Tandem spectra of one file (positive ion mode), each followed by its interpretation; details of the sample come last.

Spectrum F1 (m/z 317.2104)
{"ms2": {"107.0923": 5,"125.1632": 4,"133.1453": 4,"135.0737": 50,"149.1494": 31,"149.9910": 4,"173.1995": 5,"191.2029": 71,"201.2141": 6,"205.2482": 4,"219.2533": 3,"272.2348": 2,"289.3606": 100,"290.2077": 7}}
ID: The ion is C20H29O3+. A better scan would help confirm this. Much of the strong signal is not assigned to this ion. RT = 1240 s

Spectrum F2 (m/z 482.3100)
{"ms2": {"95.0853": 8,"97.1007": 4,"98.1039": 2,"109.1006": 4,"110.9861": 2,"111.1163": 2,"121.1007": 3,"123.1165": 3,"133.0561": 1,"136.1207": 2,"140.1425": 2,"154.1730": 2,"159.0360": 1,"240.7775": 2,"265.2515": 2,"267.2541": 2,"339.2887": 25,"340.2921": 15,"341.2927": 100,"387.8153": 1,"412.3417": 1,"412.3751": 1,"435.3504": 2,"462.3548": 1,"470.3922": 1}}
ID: Losses from the precursor: C2H8NO4P to 341.2927. Fragments with one fitting formula: 95.0853 C7H11+. No formula scored well. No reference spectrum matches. RT = 1245 s

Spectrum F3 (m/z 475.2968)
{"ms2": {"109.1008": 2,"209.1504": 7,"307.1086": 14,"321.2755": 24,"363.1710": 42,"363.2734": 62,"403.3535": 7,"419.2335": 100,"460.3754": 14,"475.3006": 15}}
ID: Ion formula probably C27H43N2O3S+. Estimated probability 0.63. RT = 1245 s.
Ranked candidates for C27H42N2O3S [M+H]+: CCCCCCCCOc1ccc(C=C2SC(=NCCCC)N(CCCC)C2=O)cc1OC, p=24% | not listed, p=76%
Fragment ions: 475.3006 precursor | 419.2335 C23H35N2O3S+ (loss of C4H8) | 363.2734 C23H39OS+ (loss of C4H4N2O2) | 363.1710 C19H27N2O3S+ (loss of C8H16) | 307.1086 C15H19N2O3S+ (loss of C12H24)

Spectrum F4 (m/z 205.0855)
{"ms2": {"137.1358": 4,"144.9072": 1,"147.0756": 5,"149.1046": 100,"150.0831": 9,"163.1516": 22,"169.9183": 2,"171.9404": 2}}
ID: The ion is C12H13O3+. A better scan would help confirm this. Much of the strong signal is not assigned to this ion. RT = 1256 s

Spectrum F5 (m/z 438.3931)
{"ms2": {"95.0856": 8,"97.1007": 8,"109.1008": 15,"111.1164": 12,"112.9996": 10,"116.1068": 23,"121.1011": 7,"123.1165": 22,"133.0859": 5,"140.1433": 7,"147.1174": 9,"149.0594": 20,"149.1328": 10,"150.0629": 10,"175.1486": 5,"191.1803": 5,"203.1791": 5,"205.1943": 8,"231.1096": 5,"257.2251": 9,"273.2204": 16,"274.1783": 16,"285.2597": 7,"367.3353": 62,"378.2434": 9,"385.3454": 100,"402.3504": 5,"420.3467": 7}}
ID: Ion formula probably C27H52NO3+. Estimated probability 0.78. RT = 1260 s.
Fragment ions: 385.3454 C27H45O+ (loss of 2 H2O + NH3) | 367.3353 C27H43+ (loss of H9NO3) | 205.1943 C15H25+ | 203.1791 C15H23+ | 191.1803 C14H23+ | 175.1486 C13H19+ | 149.1328 C11H17+ | 149.0594 C9H9O2+ | 147.1174 C11H15+ | 123.1165 C9H15+ | 121.1011 C9H13+ | 111.1164 C8H15+ | 109.1008 C8H13+ | 97.1007 C7H13+ | 95.0856 C7H11+

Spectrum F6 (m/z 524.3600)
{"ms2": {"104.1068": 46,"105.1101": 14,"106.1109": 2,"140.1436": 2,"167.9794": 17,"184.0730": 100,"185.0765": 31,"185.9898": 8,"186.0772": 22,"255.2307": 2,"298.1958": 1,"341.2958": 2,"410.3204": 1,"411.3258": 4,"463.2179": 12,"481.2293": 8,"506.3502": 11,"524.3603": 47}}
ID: Ion formula probably C26H53NO7P+. Class: Glycerophospholipids. What was isolated is the M+2 isotope of that ion. Estimated probability 0.90. RT = 1262 s

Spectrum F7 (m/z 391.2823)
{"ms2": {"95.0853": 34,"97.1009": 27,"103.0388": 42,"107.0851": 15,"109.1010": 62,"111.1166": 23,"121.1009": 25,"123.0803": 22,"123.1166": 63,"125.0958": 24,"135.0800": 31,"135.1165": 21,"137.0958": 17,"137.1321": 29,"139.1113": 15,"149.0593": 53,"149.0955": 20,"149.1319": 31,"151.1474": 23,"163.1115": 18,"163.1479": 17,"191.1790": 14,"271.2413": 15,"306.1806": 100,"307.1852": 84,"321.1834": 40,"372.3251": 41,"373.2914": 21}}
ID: Likely formula C24H38O4 ([M+H]+, ion C24H39O4+). A better scan would help confirm this. Estimated probability 0.78. RT = 1266 s.
Fragment ions: 306.1806 C18H26O4+• | 271.2413 C20H31+ (loss of C4H8O4) | 191.1790 C14H23+ | 163.1479 C12H19+ | 163.1115 C11H15O+ | 151.1474 C11H19+ | 149.1319 C11H17+ | 149.0955 C10H13O+ | 149.0593 C9H9O2+ | 139.1113 C9H15O+ | 137.1321 C10H17+ | 137.0958 C9H13O+ | 135.1165 C10H15+ | 135.0800 C9H11O+ | 125.0958 C8H13O+ | 123.1166 C9H15+ | 123.0803 C8H11O+ | 121.1009 C9H13+ | 111.1166 C8H15+ | 109.1010 C8H13+ | 107.0851 C8H11+ | 103.0388 C4H7O3+ | 97.1009 C7H13+ | 95.0853 C7H11+

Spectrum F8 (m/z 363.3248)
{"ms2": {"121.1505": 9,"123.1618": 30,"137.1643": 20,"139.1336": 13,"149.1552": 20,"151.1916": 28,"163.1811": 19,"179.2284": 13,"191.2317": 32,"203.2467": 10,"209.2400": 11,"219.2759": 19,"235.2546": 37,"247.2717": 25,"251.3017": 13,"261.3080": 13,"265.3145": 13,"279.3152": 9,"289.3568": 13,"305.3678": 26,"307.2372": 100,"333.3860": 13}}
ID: Ion formula probably C24H43O2+. A better scan would help confirm this. Much of the strong signal is not assigned to this ion. RT = 1274 s

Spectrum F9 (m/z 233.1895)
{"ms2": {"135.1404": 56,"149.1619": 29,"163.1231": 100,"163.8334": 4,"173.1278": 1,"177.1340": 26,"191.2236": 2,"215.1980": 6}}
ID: The ion is C16H25O+. A better scan would help confirm this. Much of the strong signal is not assigned to this ion. RT = 1279 s

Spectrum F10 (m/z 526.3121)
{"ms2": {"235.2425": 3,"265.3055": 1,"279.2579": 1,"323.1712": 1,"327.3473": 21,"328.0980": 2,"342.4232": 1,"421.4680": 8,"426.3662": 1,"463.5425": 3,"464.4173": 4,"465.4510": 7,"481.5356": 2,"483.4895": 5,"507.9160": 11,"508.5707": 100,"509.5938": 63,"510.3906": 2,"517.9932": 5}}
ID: The ion is C24H49NO9P+. A better scan would help confirm this. Much of the strong signal is not assigned to this ion. RT = 1283 s

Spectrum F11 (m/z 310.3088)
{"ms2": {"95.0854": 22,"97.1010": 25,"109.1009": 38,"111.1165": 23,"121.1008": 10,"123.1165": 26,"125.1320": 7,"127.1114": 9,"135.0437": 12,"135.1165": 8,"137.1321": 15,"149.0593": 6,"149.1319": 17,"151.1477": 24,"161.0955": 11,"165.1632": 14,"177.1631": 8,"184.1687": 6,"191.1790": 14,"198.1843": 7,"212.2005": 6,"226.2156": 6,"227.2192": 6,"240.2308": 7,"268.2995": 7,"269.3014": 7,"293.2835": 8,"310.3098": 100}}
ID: Ion formula probably C20H40NO+. Estimated probability 0.55. RT = 1284 s.
Fragment ions: 310.3098 precursor | 293.2835 C20H37O+ (loss of NH3) | 268.2995 C18H38N+ (loss of C2H2O) | 240.2308 C15H30NO+ (loss of C5H10) | 226.2156 C14H28NO+ (loss of C6H12) | 212.2005 C13H26NO+ (loss of C7H14) | 198.1843 C12H24NO+ (loss of C8H16) | 184.1687 C11H22NO+ (loss of C9H18) | 165.1632 C12H21+ (loss of C8H19NO) | 151.1477 C11H19+ (loss of C9H21NO) | 149.1319 C11H17+ (loss of C9H23NO) | 137.1321 C10H17+ (loss of C10H23NO) | 135.1165 C10H15+ (loss of C10H25NO) | 127.1114 C8H15O+ (loss of C12H25N) | 125.1320 C9H17+ (loss of C11H23NO) | 123.1165 C9H15+ (loss of C11H25NO) | 121.1008 C9H13+ (loss of C11H27NO) | 111.1165 C8H15+ (loss of C12H25NO) | 109.1009 C8H13+ | 97.1010 C7H13+ | 95.0854 C7H11+

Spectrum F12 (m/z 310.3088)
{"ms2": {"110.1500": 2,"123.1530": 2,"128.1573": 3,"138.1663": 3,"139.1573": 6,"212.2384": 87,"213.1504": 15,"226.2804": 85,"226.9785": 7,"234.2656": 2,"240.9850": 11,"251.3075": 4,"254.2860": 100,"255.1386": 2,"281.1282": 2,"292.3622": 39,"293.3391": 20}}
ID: Ion formula probably C20H40NO+. A better scan would help confirm this. RT = 1285 s

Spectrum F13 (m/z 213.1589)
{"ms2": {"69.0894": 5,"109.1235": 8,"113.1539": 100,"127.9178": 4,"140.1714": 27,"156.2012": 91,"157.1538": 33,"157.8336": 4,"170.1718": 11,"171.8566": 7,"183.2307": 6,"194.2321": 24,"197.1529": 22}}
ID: Ion formula probably C11H21N2O2+. Much of the strong signal is not assigned to this ion. RT = 1286 s

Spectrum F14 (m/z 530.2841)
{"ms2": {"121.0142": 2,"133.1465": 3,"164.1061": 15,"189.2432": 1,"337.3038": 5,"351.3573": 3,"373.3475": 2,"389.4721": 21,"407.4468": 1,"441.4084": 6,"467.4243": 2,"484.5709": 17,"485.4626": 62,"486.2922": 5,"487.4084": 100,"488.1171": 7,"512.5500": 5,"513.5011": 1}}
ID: The ion is C24H46NNaO8P+. A better scan would help confirm this. Much of the strong signal is not assigned to this ion. RT = 1289 s

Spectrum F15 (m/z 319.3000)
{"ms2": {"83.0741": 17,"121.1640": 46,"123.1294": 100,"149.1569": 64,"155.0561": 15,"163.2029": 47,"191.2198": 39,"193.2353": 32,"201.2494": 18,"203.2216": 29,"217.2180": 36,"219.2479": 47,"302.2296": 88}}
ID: The ion is C22H39O+. A better scan would help confirm this. Much of the strong signal is not assigned to this ion. RT = 1298 s

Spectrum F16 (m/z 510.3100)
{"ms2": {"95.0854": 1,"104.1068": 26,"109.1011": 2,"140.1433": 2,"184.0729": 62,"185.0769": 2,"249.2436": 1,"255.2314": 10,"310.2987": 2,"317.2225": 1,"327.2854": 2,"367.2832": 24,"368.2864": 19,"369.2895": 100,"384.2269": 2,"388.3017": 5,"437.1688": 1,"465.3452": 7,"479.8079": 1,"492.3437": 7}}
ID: Losses from the precursor: C2H8NO4P to 369.2895. Fragments with one fitting formula: 104.1068 C5H14NO+. Commonly read as 104.1068 (choline), though other structures fit. No formula scored well. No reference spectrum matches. RT = 1300 s

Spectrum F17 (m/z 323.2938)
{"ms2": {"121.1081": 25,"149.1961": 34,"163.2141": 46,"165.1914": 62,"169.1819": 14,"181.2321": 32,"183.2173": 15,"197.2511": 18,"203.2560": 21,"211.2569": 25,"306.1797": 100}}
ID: The ion is C21H39O2+. A better scan would help confirm this. Much of the strong signal is not assigned to this ion. RT = 1305 s

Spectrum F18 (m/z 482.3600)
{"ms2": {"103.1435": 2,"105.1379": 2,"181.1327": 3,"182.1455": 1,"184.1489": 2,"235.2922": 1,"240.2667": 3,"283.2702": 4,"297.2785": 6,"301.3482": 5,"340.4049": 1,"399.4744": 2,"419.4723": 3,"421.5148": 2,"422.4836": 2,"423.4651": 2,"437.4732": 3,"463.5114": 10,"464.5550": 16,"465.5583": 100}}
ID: The ion is C24H53NO6P+. A better scan would help confirm this. RT = 1318 s

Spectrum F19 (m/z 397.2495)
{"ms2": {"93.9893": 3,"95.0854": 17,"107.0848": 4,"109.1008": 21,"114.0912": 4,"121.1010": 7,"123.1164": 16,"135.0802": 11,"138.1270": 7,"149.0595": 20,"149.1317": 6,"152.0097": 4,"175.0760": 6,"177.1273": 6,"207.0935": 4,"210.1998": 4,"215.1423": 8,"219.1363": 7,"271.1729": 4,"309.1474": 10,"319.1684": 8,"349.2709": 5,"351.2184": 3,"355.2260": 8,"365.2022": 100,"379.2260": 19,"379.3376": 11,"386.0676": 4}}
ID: Fragments with one fitting formula: 149.1317 C11H17+, 138.1270 C9H16N+, 123.1164 C9H15+, 121.1010 C9H13+, 109.1008 C8H13+, 95.0854 C7H11+. Candidate ion formulas, none certain: C21H37N2O3S+, score 0.09. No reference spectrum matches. RT = 1318 s

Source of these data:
Organism: Homo sapiens
Instrument: LTQ Orbitrap Velos
Material: primary human airway epithelial cells
Method: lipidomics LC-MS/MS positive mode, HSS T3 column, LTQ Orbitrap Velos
Treatment: icMERS-CoV infection
Time: 12 h
Title: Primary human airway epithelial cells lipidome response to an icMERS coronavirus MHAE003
